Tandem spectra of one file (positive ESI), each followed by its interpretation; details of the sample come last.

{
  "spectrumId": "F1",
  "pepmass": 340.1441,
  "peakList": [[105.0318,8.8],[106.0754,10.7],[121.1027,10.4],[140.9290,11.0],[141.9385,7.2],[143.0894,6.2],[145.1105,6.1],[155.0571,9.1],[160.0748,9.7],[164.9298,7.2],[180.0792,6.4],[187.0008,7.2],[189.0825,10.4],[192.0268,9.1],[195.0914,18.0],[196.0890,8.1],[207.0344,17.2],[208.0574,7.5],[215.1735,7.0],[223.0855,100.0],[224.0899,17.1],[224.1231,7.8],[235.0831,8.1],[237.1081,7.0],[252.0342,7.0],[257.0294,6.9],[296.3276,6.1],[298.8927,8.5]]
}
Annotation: Tentative composition C22H18N3O+. Estimated probability 0.54. Retention 268 s.
Annotated peaks: 223.0855 = C14H11N2O+ | 195.0914 = C13H11N2+ | 160.0748 = C10H10NO+

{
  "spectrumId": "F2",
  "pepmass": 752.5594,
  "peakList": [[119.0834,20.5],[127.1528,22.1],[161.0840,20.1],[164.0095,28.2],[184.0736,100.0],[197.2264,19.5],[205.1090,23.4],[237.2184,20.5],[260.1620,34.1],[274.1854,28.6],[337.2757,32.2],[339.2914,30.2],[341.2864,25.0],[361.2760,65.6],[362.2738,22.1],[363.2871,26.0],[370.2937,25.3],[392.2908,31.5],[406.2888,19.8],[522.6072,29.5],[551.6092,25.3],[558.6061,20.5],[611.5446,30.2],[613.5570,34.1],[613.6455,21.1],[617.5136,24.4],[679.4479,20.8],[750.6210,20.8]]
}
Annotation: Tentative composition C43H79NO7P+. Class: Glycerophospholipids. Estimated probability 0.81. Retention 732 s.
Annotated peaks: 613.5570 = C41H73O3+ | 392.2908 = C20H43NO4P+ | 370.2937 = C21H40NO4+ | 363.2871 = C23H39O3+ | 339.2914 = C24H37N+• | 205.1090 = C12H15NO2+• | 197.2264 = C14H29+ | 164.0095 = C4H7NO4P+ | 161.0840 = C10H11NO+•

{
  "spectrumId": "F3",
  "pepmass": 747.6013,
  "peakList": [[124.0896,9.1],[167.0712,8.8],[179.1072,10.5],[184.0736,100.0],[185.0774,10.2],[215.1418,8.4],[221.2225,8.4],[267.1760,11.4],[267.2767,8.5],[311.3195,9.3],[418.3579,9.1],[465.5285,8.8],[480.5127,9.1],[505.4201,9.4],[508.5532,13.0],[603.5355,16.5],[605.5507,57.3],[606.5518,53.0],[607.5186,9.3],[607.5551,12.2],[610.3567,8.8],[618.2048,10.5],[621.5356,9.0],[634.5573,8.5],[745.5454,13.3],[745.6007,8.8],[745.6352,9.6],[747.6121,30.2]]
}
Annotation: A weak lead: SM 36:1;O3, C41H83N2O7P, [M+H]+. Estimated probability 0.58. Retention 755 s.
Annotated peaks: 480.5127 = C32H66NO+ | 215.1418 = C15H19O+ | 179.1072 = C11H15O2+ | 167.0712 = C9H11O3+

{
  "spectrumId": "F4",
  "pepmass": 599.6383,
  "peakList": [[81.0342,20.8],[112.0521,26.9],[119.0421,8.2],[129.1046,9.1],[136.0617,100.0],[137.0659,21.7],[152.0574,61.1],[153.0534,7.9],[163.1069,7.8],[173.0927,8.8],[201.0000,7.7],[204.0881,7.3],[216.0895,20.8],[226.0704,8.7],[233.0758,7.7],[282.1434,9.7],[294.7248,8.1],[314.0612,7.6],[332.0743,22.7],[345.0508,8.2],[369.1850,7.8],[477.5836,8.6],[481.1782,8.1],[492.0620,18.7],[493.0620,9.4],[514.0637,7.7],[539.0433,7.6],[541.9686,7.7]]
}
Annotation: Small ions: 163.1069 C6H15N2O3+, 81.0342 C5H5O+. Retention 165 s.

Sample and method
Study organism: Pseudomonas aeruginosa group
Mass spectrometer: maXis
Material: sputum culture in artificial CF medium
Health: cystic fibrosis
Setting: pH 7
Title: WinCF pH Experiments
Accession: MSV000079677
